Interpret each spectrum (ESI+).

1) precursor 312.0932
'150.0404' '9999' C5H12NS2+;
'116.0527' '4807' C5H10NS+;
'88.0214' '3205' C3H6NS+;
'85.0284' '896' C4H5O2+;
'59.9903' '771' CH2NS+;
'67.0490' '354';
'74.0963' '354';
'294.3334' '352';
'130.8620' '323';
'105.0585' '315'
ID: Likely CCN(CC)C(=S)SC1OC(CO)C(O)C(O)C1O (C11H21NO5S2, [M+H]+). Likely class: Organooxygen compounds. tR 3.9 min.
Structure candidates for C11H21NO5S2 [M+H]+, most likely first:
  0.72 CCN(CC)C(=S)SC1OC(CO)C(O)C(O)C1O
  0.28 none of these

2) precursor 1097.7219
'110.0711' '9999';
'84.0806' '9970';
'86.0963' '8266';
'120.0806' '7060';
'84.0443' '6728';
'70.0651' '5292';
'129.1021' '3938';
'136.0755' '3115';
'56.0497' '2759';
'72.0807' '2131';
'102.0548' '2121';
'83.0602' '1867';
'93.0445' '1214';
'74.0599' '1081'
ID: Small ions: 110.0711 C5H8N3+, 102.0548 C4H8NO2+, 93.0445 C5H5N2+, 86.0963 C5H12N+, 84.0806 C5H10N+, 84.0443 C4H6NO+, 83.0602 C4H7N2+, 74.0599 C3H8NO+, 72.0807 C4H10N+, 70.0651 C4H8N+, 56.0497 C3H6N+. Commonly read as 110.0711 (histidine immonium), 86.0963 (leucine or isoleucine immonium), 84.0806 (lysine or pipecolate immonium), though other structures fit. tR 4.7 min.

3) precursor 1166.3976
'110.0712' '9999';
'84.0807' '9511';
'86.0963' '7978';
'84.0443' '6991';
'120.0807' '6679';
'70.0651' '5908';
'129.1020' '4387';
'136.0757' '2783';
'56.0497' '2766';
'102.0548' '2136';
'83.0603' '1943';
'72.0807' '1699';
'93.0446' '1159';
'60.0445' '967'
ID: Small ions: 110.0712 C5H8N3+, 102.0548 C4H8NO2+, 93.0446 C5H5N2+, 86.0963 C5H12N+, 84.0807 C5H10N+, 84.0443 C4H6NO+, 83.0603 C4H7N2+, 72.0807 C4H10N+, 70.0651 C4H8N+, 60.0445 C2H6NO+, 56.0497 C3H6N+. Commonly read as 110.0712 (histidine immonium), 86.0963 (leucine or isoleucine immonium), 84.0807 (lysine or pipecolate immonium), though other structures fit. tR 4.7 min.

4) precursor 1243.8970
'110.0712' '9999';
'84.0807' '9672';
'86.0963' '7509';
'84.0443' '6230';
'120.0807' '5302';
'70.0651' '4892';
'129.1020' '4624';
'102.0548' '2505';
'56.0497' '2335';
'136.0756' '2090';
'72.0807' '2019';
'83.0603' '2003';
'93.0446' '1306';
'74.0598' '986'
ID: Small ions: 110.0712 C5H8N3+, 102.0548 C4H8NO2+, 93.0446 C5H5N2+, 86.0963 C5H12N+, 84.0807 C5H10N+, 84.0443 C4H6NO+, 83.0603 C4H7N2+, 74.0598 C3H8NO+, 72.0807 C4H10N+, 70.0651 C4H8N+, 56.0497 C3H6N+. Commonly read as 110.0712 (histidine immonium), 86.0963 (leucine or isoleucine immonium), 84.0807 (lysine or pipecolate immonium), though other structures fit. tR 4.8 min.

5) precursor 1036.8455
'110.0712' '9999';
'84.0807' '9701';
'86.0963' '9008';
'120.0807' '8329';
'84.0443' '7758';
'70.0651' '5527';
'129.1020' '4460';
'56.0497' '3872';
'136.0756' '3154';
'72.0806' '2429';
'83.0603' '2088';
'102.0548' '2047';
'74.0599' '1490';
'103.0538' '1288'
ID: Small ions: 110.0712 C5H8N3+, 103.0538 C8H7+, 102.0548 C4H8NO2+, 86.0963 C5H12N+, 84.0807 C5H10N+, 84.0443 C4H6NO+, 83.0603 C4H7N2+, 74.0599 C3H8NO+, 72.0806 C4H10N+, 70.0651 C4H8N+, 56.0497 C3H6N+. Commonly read as 110.0712 (histidine immonium), 86.0963 (leucine or isoleucine immonium), 84.0807 (lysine or pipecolate immonium), though other structures fit. tR 4.8 min.

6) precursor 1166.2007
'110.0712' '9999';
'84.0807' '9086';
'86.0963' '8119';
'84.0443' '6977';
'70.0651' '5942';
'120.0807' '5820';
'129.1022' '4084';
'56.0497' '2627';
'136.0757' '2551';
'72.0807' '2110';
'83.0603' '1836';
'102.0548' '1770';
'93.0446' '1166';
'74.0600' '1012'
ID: Small ions: 110.0712 C5H8N3+, 102.0548 C4H8NO2+, 93.0446 C5H5N2+, 86.0963 C5H12N+, 84.0807 C5H10N+, 84.0443 C4H6NO+, 83.0603 C4H7N2+, 74.0600 C3H8NO+, 72.0807 C4H10N+, 70.0651 C4H8N+, 56.0497 C3H6N+. Commonly read as 110.0712 (histidine immonium), 86.0963 (leucine or isoleucine immonium), 84.0807 (lysine or pipecolate immonium), though other structures fit. tR 4.8 min.

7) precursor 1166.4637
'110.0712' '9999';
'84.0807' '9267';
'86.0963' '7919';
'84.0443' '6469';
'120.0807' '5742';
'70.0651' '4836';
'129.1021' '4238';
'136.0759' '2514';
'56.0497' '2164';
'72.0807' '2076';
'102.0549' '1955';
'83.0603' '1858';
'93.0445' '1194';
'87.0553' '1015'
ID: Small ions: 110.0712 C5H8N3+, 102.0549 C4H8NO2+, 93.0445 C5H5N2+, 87.0553 C3H7N2O+, 86.0963 C5H12N+, 84.0807 C5H10N+, 84.0443 C4H6NO+, 83.0603 C4H7N2+, 72.0807 C4H10N+, 70.0651 C4H8N+, 56.0497 C3H6N+. Commonly read as 110.0712 (histidine immonium), 86.0963 (leucine or isoleucine immonium), 84.0807 (lysine or pipecolate immonium), though other structures fit. tR 4.8 min.

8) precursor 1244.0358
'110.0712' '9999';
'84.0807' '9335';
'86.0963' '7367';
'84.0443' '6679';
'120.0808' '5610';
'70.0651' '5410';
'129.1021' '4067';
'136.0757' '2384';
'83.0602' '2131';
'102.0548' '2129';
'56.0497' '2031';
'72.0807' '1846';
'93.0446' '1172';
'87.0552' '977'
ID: Small ions: 110.0712 C5H8N3+, 102.0548 C4H8NO2+, 93.0446 C5H5N2+, 87.0552 C3H7N2O+, 86.0963 C5H12N+, 84.0807 C5H10N+, 84.0443 C4H6NO+, 83.0602 C4H7N2+, 72.0807 C4H10N+, 70.0651 C4H8N+, 56.0497 C3H6N+. Commonly read as 110.0712 (histidine immonium), 86.0963 (leucine or isoleucine immonium), 84.0807 (lysine or pipecolate immonium), though other structures fit. tR 4.8 min.

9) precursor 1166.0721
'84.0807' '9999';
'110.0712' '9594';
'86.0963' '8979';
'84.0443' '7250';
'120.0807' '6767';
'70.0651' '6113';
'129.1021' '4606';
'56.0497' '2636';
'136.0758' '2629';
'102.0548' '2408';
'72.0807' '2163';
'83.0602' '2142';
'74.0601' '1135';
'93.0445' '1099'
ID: Small ions: 110.0712 C5H8N3+, 102.0548 C4H8NO2+, 93.0445 C5H5N2+, 86.0963 C5H12N+, 84.0807 C5H10N+, 84.0443 C4H6NO+, 83.0602 C4H7N2+, 74.0601 C3H8NO+, 72.0807 C4H10N+, 70.0651 C4H8N+, 56.0497 C3H6N+. Commonly read as 110.0712 (histidine immonium), 86.0963 (leucine or isoleucine immonium), 84.0807 (lysine or pipecolate immonium), though other structures fit. tR 4.8 min.

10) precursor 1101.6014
'110.0712' '9999' C5H8N3+;
'84.0807' '9960' C5H10N+;
'86.0963' '7660' C5H12N+;
'120.0807' '7421';
'84.0443' '7011' C4H6NO+;
'70.0651' '5473' C4H8N+;
'129.1021' '4560';
'136.0758' '3008';
'56.0497' '2702' C3H6N+;
'72.0807' '2186' C4H10N+;
'102.0549' '2071' C4H8NO2+;
'83.0602' '1898' C4H7N2+;
'93.0446' '1333' C5H5N2+;
'74.0599' '1000' C3H8NO+
ID: Tentative composition C56H81N10O13+. Another ion of the same compound would help confirm this. tR 4.8 min.

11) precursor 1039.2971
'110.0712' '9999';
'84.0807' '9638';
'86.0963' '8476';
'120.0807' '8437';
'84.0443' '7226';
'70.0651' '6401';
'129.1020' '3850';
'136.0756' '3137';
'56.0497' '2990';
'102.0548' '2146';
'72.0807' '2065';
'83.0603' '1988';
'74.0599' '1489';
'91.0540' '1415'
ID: Small ions: 110.0712 C5H8N3+, 102.0548 C4H8NO2+, 91.0540 C7H7+, 86.0963 C5H12N+, 84.0807 C5H10N+, 84.0443 C4H6NO+, 83.0603 C4H7N2+, 74.0599 C3H8NO+, 72.0807 C4H10N+, 70.0651 C4H8N+, 56.0497 C3H6N+. Commonly read as 110.0712 (histidine immonium), 86.0963 (leucine or isoleucine immonium), 84.0807 (lysine or pipecolate immonium), though other structures fit. tR 4.8 min.

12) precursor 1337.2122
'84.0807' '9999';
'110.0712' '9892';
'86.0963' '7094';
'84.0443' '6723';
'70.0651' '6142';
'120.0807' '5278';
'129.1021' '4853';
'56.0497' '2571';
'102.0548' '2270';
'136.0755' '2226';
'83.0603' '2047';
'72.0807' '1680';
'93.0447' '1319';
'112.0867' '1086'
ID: Small ions: 112.0867 C5H10N3+, 110.0712 C5H8N3+, 102.0548 C4H8NO2+, 93.0447 C5H5N2+, 86.0963 C5H12N+, 84.0807 C5H10N+, 84.0443 C4H6NO+, 83.0603 C4H7N2+, 72.0807 C4H10N+, 70.0651 C4H8N+, 56.0497 C3H6N+. Commonly read as 110.0712 (histidine immonium), 86.0963 (leucine or isoleucine immonium), 84.0807 (lysine or pipecolate immonium), though other structures fit. tR 4.8 min.

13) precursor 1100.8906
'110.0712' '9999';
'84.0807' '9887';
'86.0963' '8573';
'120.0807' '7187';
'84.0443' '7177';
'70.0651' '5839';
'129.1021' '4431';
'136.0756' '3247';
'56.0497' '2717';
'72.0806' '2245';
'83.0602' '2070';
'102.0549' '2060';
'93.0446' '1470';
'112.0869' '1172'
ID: Small ions: 112.0869 C5H10N3+, 110.0712 C5H8N3+, 102.0549 C4H8NO2+, 93.0446 C5H5N2+, 86.0963 C5H12N+, 84.0807 C5H10N+, 84.0443 C4H6NO+, 83.0602 C4H7N2+, 72.0806 C4H10N+, 70.0651 C4H8N+, 56.0497 C3H6N+. Commonly read as 110.0712 (histidine immonium), 86.0963 (leucine or isoleucine immonium), 84.0807 (lysine or pipecolate immonium), though other structures fit. tR 4.8 min.

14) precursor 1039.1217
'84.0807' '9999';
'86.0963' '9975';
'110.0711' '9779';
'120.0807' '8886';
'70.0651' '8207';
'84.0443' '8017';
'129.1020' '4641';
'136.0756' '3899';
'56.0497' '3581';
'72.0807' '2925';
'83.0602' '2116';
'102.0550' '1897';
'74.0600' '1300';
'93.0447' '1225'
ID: Small ions: 110.0711 C5H8N3+, 102.0550 C4H8NO2+, 93.0447 C5H5N2+, 86.0963 C5H12N+, 84.0807 C5H10N+, 84.0443 C4H6NO+, 83.0602 C4H7N2+, 74.0600 C3H8NO+, 72.0807 C4H10N+, 70.0651 C4H8N+, 56.0497 C3H6N+. Commonly read as 110.0711 (histidine immonium), 86.0963 (leucine or isoleucine immonium), 84.0807 (lysine or pipecolate immonium), though other structures fit. tR 4.8 min.

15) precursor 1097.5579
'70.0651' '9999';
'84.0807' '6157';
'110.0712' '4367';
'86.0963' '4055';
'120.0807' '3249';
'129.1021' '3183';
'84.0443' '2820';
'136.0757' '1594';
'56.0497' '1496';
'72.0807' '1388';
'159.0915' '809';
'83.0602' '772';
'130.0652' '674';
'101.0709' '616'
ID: Small ions: 159.0915 C10H11N2+, 130.0652 C9H8N+, 110.0712 C5H8N3+, 101.0709 C4H9N2O+, 86.0963 C5H12N+, 84.0807 C5H10N+, 84.0443 C4H6NO+, 83.0602 C4H7N2+, 72.0807 C4H10N+, 70.0651 C4H8N+, 56.0497 C3H6N+. Commonly read as 110.0712 (histidine immonium), 86.0963 (leucine or isoleucine immonium), 84.0807 (lysine or pipecolate immonium), though other structures fit. tR 4.8 min.

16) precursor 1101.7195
'84.0807' '9999' C5H10N+;
'110.0712' '8266' C5H8N3+;
'86.0963' '6962' C5H12N+;
'120.0807' '6806';
'84.0443' '6777' C4H6NO+;
'70.0651' '6015' C4H8N+;
'129.1021' '4050';
'136.0756' '3195';
'56.0497' '2408' C3H6N+;
'72.0807' '2127' C4H10N+;
'102.0548' '1850' C4H8NO2+;
'83.0602' '1645' C4H7N2+;
'93.0447' '1116' C5H5N2+;
'103.0539' '1047' C8H7+
ID: Tentative composition C54H98N10NaO12+. Another ion of the same compound would help confirm this. tR 4.8 min.

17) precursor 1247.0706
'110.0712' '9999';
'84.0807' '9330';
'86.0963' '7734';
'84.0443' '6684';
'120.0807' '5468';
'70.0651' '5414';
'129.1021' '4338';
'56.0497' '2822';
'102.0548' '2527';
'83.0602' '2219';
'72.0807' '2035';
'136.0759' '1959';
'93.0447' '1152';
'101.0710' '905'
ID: Small ions: 110.0712 C5H8N3+, 102.0548 C4H8NO2+, 101.0710 C4H9N2O+, 93.0447 C5H5N2+, 86.0963 C5H12N+, 84.0807 C5H10N+, 84.0443 C4H6NO+, 83.0602 C4H7N2+, 72.0807 C4H10N+, 70.0651 C4H8N+, 56.0497 C3H6N+. Commonly read as 110.0712 (histidine immonium), 86.0963 (leucine or isoleucine immonium), 84.0807 (lysine or pipecolate immonium), though other structures fit. tR 4.8 min.

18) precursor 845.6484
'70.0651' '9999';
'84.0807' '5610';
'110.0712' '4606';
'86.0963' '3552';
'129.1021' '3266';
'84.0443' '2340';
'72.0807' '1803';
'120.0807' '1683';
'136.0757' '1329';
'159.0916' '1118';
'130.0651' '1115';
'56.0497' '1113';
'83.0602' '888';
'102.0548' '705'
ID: Small ions: 159.0916 C10H11N2+, 130.0651 C9H8N+, 110.0712 C5H8N3+, 102.0548 C4H8NO2+, 86.0963 C5H12N+, 84.0807 C5H10N+, 84.0443 C4H6NO+, 83.0602 C4H7N2+, 72.0807 C4H10N+, 70.0651 C4H8N+, 56.0497 C3H6N+. Commonly read as 110.0712 (histidine immonium), 86.0963 (leucine or isoleucine immonium), 84.0807 (lysine or pipecolate immonium), though other structures fit. tR 4.8 min.

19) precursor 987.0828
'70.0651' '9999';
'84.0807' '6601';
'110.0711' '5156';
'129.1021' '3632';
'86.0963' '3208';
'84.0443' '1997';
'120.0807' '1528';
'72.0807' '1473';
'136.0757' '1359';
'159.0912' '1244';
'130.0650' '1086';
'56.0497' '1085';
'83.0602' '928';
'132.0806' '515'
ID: Small ions: 159.0912 C10H11N2+, 132.0806 C9H10N+, 130.0650 C9H8N+, 110.0711 C5H8N3+, 86.0963 C5H12N+, 84.0807 C5H10N+, 84.0443 C4H6NO+, 83.0602 C4H7N2+, 72.0807 C4H10N+, 70.0651 C4H8N+, 56.0497 C3H6N+. Commonly read as 110.0711 (histidine immonium), 86.0963 (leucine or isoleucine immonium), 84.0807 (lysine or pipecolate immonium), though other structures fit. tR 4.8 min.

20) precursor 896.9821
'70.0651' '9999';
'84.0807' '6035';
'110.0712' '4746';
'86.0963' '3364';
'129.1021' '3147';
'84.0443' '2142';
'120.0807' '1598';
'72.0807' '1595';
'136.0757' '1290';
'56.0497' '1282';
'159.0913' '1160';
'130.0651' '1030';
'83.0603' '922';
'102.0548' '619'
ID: Small ions: 159.0913 C10H11N2+, 130.0651 C9H8N+, 110.0712 C5H8N3+, 102.0548 C4H8NO2+, 86.0963 C5H12N+, 84.0807 C5H10N+, 84.0443 C4H6NO+, 83.0603 C4H7N2+, 72.0807 C4H10N+, 70.0651 C4H8N+, 56.0497 C3H6N+. Commonly read as 110.0712 (histidine immonium), 86.0963 (leucine or isoleucine immonium), 84.0807 (lysine or pipecolate immonium), though other structures fit. tR 4.8 min.

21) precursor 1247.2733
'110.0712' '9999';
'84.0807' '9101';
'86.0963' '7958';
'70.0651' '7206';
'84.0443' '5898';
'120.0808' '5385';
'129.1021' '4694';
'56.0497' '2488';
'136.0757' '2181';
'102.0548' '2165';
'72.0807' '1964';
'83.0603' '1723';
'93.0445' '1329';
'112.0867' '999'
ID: Small ions: 112.0867 C5H10N3+, 110.0712 C5H8N3+, 102.0548 C4H8NO2+, 93.0445 C5H5N2+, 86.0963 C5H12N+, 84.0807 C5H10N+, 84.0443 C4H6NO+, 83.0603 C4H7N2+, 72.0807 C4H10N+, 70.0651 C4H8N+, 56.0497 C3H6N+. Commonly read as 110.0712 (histidine immonium), 86.0963 (leucine or isoleucine immonium), 84.0807 (lysine or pipecolate immonium), though other structures fit. tR 4.8 min.

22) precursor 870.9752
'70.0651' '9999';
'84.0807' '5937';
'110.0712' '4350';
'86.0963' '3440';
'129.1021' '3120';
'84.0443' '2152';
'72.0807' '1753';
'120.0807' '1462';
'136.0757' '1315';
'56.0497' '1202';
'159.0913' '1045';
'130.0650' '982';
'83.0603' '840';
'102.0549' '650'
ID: Small ions: 159.0913 C10H11N2+, 130.0650 C9H8N+, 110.0712 C5H8N3+, 102.0549 C4H8NO2+, 86.0963 C5H12N+, 84.0807 C5H10N+, 84.0443 C4H6NO+, 83.0603 C4H7N2+, 72.0807 C4H10N+, 70.0651 C4H8N+, 56.0497 C3H6N+. Commonly read as 110.0712 (histidine immonium), 86.0963 (leucine or isoleucine immonium), 84.0807 (lysine or pipecolate immonium), though other structures fit. tR 4.8 min.

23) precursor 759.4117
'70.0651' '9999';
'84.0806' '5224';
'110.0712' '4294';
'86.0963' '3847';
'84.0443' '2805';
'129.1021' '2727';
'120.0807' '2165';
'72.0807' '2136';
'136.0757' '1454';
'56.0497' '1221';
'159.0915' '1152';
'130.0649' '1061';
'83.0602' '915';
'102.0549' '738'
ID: Small ions: 159.0915 C10H11N2+, 130.0649 C9H8N+, 110.0712 C5H8N3+, 102.0549 C4H8NO2+, 86.0963 C5H12N+, 84.0806 C5H10N+, 84.0443 C4H6NO+, 83.0602 C4H7N2+, 72.0807 C4H10N+, 70.0651 C4H8N+, 56.0497 C3H6N+. Commonly read as 110.0712 (histidine immonium), 86.0963 (leucine or isoleucine immonium), 84.0806 (lysine or pipecolate immonium), though other structures fit. tR 4.9 min.

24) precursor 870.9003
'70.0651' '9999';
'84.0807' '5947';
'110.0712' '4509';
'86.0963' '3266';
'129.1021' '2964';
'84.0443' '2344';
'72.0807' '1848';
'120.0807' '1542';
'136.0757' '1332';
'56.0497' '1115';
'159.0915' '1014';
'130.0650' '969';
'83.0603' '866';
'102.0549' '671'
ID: Small ions: 159.0915 C10H11N2+, 130.0650 C9H8N+, 110.0712 C5H8N3+, 102.0549 C4H8NO2+, 86.0963 C5H12N+, 84.0807 C5H10N+, 84.0443 C4H6NO+, 83.0603 C4H7N2+, 72.0807 C4H10N+, 70.0651 C4H8N+, 56.0497 C3H6N+. Commonly read as 110.0712 (histidine immonium), 86.0963 (leucine or isoleucine immonium), 84.0807 (lysine or pipecolate immonium), though other structures fit. tR 4.9 min.

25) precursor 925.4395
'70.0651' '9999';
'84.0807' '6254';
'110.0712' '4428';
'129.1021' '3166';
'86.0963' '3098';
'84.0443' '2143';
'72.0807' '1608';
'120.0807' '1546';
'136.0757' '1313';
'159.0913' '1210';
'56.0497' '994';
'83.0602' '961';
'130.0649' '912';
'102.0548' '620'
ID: Small ions: 159.0913 C10H11N2+, 130.0649 C9H8N+, 110.0712 C5H8N3+, 102.0548 C4H8NO2+, 86.0963 C5H12N+, 84.0807 C5H10N+, 84.0443 C4H6NO+, 83.0602 C4H7N2+, 72.0807 C4H10N+, 70.0651 C4H8N+, 56.0497 C3H6N+. Commonly read as 110.0712 (histidine immonium), 86.0963 (leucine or isoleucine immonium), 84.0807 (lysine or pipecolate immonium), though other structures fit. tR 4.9 min.

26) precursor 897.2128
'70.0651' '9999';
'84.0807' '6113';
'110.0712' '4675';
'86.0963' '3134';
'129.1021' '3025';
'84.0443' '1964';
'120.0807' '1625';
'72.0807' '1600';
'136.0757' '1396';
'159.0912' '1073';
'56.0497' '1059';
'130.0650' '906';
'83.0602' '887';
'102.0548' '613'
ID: Small ions: 159.0912 C10H11N2+, 130.0650 C9H8N+, 110.0712 C5H8N3+, 102.0548 C4H8NO2+, 86.0963 C5H12N+, 84.0807 C5H10N+, 84.0443 C4H6NO+, 83.0602 C4H7N2+, 72.0807 C4H10N+, 70.0651 C4H8N+, 56.0497 C3H6N+. Commonly read as 110.0712 (histidine immonium), 86.0963 (leucine or isoleucine immonium), 84.0807 (lysine or pipecolate immonium), though other structures fit. tR 4.9 min.

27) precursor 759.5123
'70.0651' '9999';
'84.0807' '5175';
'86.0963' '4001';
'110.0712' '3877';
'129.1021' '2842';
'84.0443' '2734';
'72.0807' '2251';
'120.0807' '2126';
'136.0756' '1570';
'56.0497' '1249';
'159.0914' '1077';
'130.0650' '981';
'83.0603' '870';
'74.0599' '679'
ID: Small ions: 159.0914 C10H11N2+, 130.0650 C9H8N+, 110.0712 C5H8N3+, 86.0963 C5H12N+, 84.0807 C5H10N+, 84.0443 C4H6NO+, 83.0603 C4H7N2+, 74.0599 C3H8NO+, 72.0807 C4H10N+, 70.0651 C4H8N+, 56.0497 C3H6N+. Commonly read as 110.0712 (histidine immonium), 86.0963 (leucine or isoleucine immonium), 84.0807 (lysine or pipecolate immonium), though other structures fit. tR 4.9 min.

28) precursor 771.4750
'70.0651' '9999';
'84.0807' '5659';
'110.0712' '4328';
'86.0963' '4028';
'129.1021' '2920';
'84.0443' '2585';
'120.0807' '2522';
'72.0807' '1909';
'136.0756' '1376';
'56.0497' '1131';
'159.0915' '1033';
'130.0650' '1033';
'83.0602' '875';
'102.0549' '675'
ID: Small ions: 159.0915 C10H11N2+, 130.0650 C9H8N+, 110.0712 C5H8N3+, 102.0549 C4H8NO2+, 86.0963 C5H12N+, 84.0807 C5H10N+, 84.0443 C4H6NO+, 83.0602 C4H7N2+, 72.0807 C4H10N+, 70.0651 C4H8N+, 56.0497 C3H6N+. Commonly read as 110.0712 (histidine immonium), 86.0963 (leucine or isoleucine immonium), 84.0807 (lysine or pipecolate immonium), though other structures fit. tR 4.9 min.

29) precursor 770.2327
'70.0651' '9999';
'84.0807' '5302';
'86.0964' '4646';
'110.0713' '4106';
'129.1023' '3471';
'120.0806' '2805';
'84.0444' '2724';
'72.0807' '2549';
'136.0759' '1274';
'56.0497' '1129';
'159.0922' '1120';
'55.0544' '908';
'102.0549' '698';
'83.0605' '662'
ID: Small ions: 110.0713 C5H8N3+, 102.0549 C4H8NO2+, 86.0964 C5H12N+, 84.0807 C5H10N+, 84.0444 C4H6NO+, 83.0605 C4H7N2+, 72.0807 C4H10N+, 70.0651 C4H8N+, 56.0497 C3H6N+, 55.0544 C4H7+. Commonly read as 110.0713 (histidine immonium), 86.0964 (leucine or isoleucine immonium), 84.0807 (lysine or pipecolate immonium), though other structures fit. tR 4.9 min.

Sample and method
Organism: Mus musculus
Mass spectrometer: Q Exactive
Preparation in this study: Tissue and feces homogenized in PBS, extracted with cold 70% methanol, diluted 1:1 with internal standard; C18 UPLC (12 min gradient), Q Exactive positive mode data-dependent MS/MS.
Sample metadata: extract: 70% methanol; material: liver; genotype: wild type
Data set: BAAT knockout mouse metabolome
